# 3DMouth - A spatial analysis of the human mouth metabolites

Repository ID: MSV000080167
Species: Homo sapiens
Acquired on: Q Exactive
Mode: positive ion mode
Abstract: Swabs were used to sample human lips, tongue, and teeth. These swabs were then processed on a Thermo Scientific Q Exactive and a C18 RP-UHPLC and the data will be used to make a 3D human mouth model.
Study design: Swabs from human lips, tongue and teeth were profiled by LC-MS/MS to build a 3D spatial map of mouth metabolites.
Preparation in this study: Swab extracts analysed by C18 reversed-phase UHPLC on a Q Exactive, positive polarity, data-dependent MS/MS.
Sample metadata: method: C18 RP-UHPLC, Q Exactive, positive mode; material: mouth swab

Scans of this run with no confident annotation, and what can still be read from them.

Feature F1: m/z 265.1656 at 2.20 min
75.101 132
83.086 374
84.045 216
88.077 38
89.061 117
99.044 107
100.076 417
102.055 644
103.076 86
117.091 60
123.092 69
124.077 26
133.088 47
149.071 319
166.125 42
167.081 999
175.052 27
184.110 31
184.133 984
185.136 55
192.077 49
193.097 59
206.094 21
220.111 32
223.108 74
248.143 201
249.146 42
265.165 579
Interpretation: C13H21N4O2+; most likely C13H20N4O2 as [M+H]+. No structure assigned. Likely class: Benzene and substituted derivatives.
Peaks:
m/z 265.165 precursor
m/z 193.097 C10H13N2O2+ (loss of C3H8N2)
m/z 192.077 C9H10N3O2+ (loss of C4H11N)
m/z 184.133 C10H18NO2+ (loss of C3H3N3)
m/z 167.081 C8H11N2O2+ (loss of C5H10N2)
m/z 149.071 C8H9N2O+ (loss of C5H12N2O)
m/z 123.092 C7H11N2+ (loss of C6H10N2O2)
m/z 117.091 C6H13O2+ (loss of C7H8N4)
m/z 103.076 C5H11O2+ (loss of C8H10N4)
m/z 102.055 C4H8NO2+ (loss of C9H13N3)
m/z 100.076 C5H10NO+ (loss of C8H11N3O)
m/z 99.044 C5H7O2+ (loss of C8H14N4)
m/z 84.045 C4H6NO+ (loss of C9H15N3O)
m/z 83.086 C6H11+ (loss of C7H10N4O2)

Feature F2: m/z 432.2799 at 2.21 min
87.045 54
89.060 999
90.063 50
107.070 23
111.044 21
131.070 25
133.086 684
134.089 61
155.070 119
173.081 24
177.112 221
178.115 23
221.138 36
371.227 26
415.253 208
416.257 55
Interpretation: [M+NH4]+ of C18H38O10, probably Nonaethylene glycol, OCCOCCOCCOCCOCCOCCOCCOCCOCCO. Likely class: Organooxygen compounds.
Candidates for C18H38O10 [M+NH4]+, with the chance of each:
Nonaethylene glycol, OCCOCCOCCOCCOCCOCCOCCOCCOCCO, p=87%
none of these, p=13%
Peaks:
m/z 415.253 C18H39O10+ (loss of NH3)
m/z 177.112 C8H17O4+
m/z 89.060 C4H9O2+
m/z 87.045 C4H7O2+

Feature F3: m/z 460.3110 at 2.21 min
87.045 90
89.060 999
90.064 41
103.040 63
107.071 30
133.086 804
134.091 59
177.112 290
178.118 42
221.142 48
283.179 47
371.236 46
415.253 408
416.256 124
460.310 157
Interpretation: Tentatively PEG-10EO, CCOCCOCCOCCOCCOCCOCCOCCOCCOCCO (C20H42O10, [M+NH4]+). Likely class: Organooxygen compounds.
Candidates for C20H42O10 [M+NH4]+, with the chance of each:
PEG-10EO, CCOCCOCCOCCOCCOCCOCCOCCOCCOCCO, p=55%
none of these, p=45%
Peaks:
m/z 460.310 precursor
m/z 415.253 C18H39O10+ (loss of C2H7N)
m/z 177.112 C8H17O4+
m/z 103.040 C4H7O3+
m/z 89.060 C4H9O2+
m/z 87.045 C4H7O2+

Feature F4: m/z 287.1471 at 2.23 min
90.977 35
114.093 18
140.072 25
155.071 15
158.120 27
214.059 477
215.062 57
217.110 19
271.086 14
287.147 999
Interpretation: Tentative composition C13H20N4NaO2+. This ion alone may not settle the call.
Peaks:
m/z 287.147 precursor
m/z 214.059 C9H9N3NaO2+ (loss of C4H11N)

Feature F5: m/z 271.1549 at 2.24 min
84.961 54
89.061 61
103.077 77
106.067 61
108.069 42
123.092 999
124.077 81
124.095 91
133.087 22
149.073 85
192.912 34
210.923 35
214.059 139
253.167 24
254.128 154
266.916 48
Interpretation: Tentative composition C15H19N4O+.
Candidates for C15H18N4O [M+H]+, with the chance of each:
1,3-bis(5-amino-2-methylphenyl)urea, Cc1ccc(N)cc1NC(=O)Nc1cc(N)ccc1C, p=23%
1,3-bis(3-amino-4-methylphenyl)urea, Cc1ccc(NC(=O)Nc2ccc(C)c(N)c2)cc1N, p=7%
none of these, p=70%
Peaks:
m/z 254.128 C15H16N3O+ (loss of NH3)
m/z 124.077 C7H10NO+ (loss of C8H9N3)
m/z 123.092 C7H11N2+ (loss of C8H8N2O)
m/z 106.067 C7H8N+ (loss of C8H11N3O)

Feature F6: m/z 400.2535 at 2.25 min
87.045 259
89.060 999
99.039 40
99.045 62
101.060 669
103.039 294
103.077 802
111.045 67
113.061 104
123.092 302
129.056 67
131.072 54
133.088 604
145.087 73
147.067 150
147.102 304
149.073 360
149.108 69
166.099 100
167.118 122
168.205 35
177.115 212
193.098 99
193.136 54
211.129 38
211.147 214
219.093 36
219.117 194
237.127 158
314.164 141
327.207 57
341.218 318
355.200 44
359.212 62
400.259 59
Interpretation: Tentative composition C17H38NO9+. This scan alone may not settle the call.
Peaks:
m/z 400.259 precursor
m/z 341.218 C15H33O8+ (loss of C2H5NO)
m/z 211.147 C16H19+ (loss of CH19NO9)
m/z 147.102 C7H15O3+
m/z 147.067 C6H11O4+
m/z 145.087 C7H13O3+
m/z 131.072 C6H11O3+
m/z 129.056 C6H9O3+
m/z 113.061 C6H9O2+
m/z 111.045 C6H7O2+
m/z 103.077 C5H11O2+
m/z 103.039 C4H7O3+
m/z 101.060 C5H9O2+
m/z 99.045 C5H7O2+
m/z 89.060 C4H9O2+
m/z 87.045 C4H7O2+

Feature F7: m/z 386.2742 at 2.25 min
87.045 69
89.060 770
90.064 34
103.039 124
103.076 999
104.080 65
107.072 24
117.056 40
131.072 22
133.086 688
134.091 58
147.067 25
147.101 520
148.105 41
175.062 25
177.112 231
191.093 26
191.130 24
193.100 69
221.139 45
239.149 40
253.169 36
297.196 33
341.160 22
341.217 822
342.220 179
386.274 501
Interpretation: Tentative composition C17H40NO8+.
Peaks:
m/z 386.274 precursor
m/z 341.217 C15H33O8+ (loss of C2H7N)
m/z 239.149 C10H23O6+ (loss of C7H17NO2)
m/z 177.112 C8H17O4+
m/z 147.101 C7H15O3+
m/z 103.076 C5H11O2+
m/z 103.039 C4H7O3+
m/z 89.060 C4H9O2+
m/z 87.045 C4H7O2+

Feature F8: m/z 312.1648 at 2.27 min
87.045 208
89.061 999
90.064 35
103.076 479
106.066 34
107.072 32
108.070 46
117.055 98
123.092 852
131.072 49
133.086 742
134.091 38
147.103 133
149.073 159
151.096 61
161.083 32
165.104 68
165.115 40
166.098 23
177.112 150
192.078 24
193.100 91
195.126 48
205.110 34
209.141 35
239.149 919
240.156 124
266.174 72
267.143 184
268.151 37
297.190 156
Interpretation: Tentative composition C12H26NO8+. This ion alone may not settle the call.
Peaks:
m/z 267.143 C11H23O7+ (loss of CH3NO)
m/z 239.149 C10H23O6+ (loss of C2H3NO2)
m/z 177.112 C8H17O4+ (loss of C4H9NO4)
m/z 151.096 C6H15O4+ (loss of C6H11NO4)
m/z 131.072 C6H11O3+ (loss of C6H15NO5)
m/z 117.055 C5H9O3+ (loss of C7H17NO5)
m/z 103.076 C5H11O2+
m/z 89.061 C4H9O2+
m/z 87.045 C4H7O2+

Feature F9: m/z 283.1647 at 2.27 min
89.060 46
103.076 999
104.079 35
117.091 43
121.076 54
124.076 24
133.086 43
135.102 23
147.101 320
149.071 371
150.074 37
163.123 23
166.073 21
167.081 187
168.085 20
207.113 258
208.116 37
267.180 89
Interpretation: Tentative composition C14H23N2O4+. Likely class: Benzene and substituted derivatives.
Peaks:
m/z 207.113 C11H15N2O2+ (loss of C3H8O2)
m/z 167.081 C8H11N2O2+ (loss of C6H12O2)
m/z 149.071 C8H9N2O+ (loss of C6H14O3)
m/z 147.101 C7H15O3+ (loss of C7H8N2O)
m/z 121.076 C7H9N2+ (loss of C7H14O4)
m/z 117.091 C6H13O2+ (loss of C8H10N2O2)
m/z 103.076 C5H11O2+ (loss of C9H12N2O2)

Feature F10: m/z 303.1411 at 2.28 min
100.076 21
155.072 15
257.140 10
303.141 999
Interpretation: The ion is C12H24NaO7+. This ion alone may not settle the call.

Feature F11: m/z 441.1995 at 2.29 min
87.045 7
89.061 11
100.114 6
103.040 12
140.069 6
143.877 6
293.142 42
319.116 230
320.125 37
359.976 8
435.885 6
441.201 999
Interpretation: C23H26N6NaO2+; most likely C23H26N6O2 as [M+Na]+. No structure assigned. This ion alone may not settle the call.
Peaks:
m/z 441.201 precursor
m/z 319.116 C16H16N4NaO2+ (loss of C7H10N2)
m/z 293.142 C17H17N4O+ (loss of C6H9N2NaO)

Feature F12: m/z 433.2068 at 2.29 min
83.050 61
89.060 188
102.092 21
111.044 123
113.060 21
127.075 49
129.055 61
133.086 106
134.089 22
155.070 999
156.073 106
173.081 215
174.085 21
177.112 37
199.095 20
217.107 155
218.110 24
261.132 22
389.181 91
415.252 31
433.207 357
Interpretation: [M+H]+ of C20H32O10; a weak lead is 1,4,7,14,17,20-hexaoxacyclohexacosane-8,13,21,26-tetrone, O=C1CCCCC(=O)OCCOCCOC(=O)CCCCC(=O)OCCOCCO1 or something close to it.
Candidates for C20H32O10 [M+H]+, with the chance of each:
1,4,7,14,17,20-hexaoxacyclohexacosane-8,13,21,26-tetrone, O=C1CCCCC(=O)OCCOCCOC(=O)CCCCC(=O)OCCOCCO1, p=33%
none of these, p=67%
Peaks:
m/z 433.207 precursor
m/z 389.181 C18H29O9+ (loss of C2H4O)
m/z 217.107 C10H17O5+
m/z 173.081 C8H13O4+
m/z 129.055 C6H9O3+
m/z 127.075 C7H11O2+
m/z 111.044 C6H7O2+
m/z 89.060 C4H9O2+
m/z 83.050 C5H7O+

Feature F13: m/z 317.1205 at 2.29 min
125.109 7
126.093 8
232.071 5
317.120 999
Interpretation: Tentative composition C12H22NaO8+. This scan alone may not settle the call.

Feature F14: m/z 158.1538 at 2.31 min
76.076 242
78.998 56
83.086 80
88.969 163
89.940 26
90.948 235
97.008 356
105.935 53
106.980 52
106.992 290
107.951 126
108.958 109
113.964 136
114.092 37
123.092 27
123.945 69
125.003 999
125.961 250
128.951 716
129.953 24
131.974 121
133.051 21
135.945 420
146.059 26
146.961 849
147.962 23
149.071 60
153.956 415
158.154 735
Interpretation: C9H20NO+; most likely C9H19NO as [M+H]+. No structure assigned. Much of the strong signal is not assigned to this ion.

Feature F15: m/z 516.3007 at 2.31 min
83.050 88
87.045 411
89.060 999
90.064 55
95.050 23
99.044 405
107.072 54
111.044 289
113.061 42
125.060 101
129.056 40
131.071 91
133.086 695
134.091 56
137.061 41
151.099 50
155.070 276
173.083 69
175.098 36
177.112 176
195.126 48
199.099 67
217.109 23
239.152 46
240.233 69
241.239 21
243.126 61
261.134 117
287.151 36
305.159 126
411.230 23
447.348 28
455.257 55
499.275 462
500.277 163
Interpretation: Tentative composition C22H46NO12+.
Candidates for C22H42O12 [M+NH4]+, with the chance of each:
OCCOCCOCCOCCOC1COC2C(OCCOCCOCCOCCO)COC12, p=28%
O=C(CCCCC(=O)OCCOCCOCCOCCO)OCCOCCOCCOCCO, p=6%
OCCOCCOCCOCCOCCOC1COC2C(OCCOCCOCCO)COC12 (in silico), p=3%
none of these, p=63%
Peaks:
m/z 499.275 C22H43O12+ (loss of NH3)
m/z 261.134 C12H21O6+
m/z 240.233 C15H30NO+
m/z 177.112 C8H17O4+
m/z 137.061 C8H9O2+
m/z 131.071 C6H11O3+
m/z 125.060 C7H9O2+
m/z 113.061 C6H9O2+
m/z 111.044 C6H7O2+
m/z 107.072 C4H11O3+
m/z 99.044 C5H7O2+
m/z 89.060 C4H9O2+
m/z 87.045 C4H7O2+
m/z 83.050 C5H7O+

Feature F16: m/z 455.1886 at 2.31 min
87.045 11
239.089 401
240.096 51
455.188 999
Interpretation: Tentative composition C20H32NaO10+. This ion alone may not settle the call.
Peaks:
m/z 455.188 precursor
m/z 239.089 C10H16NaO5+
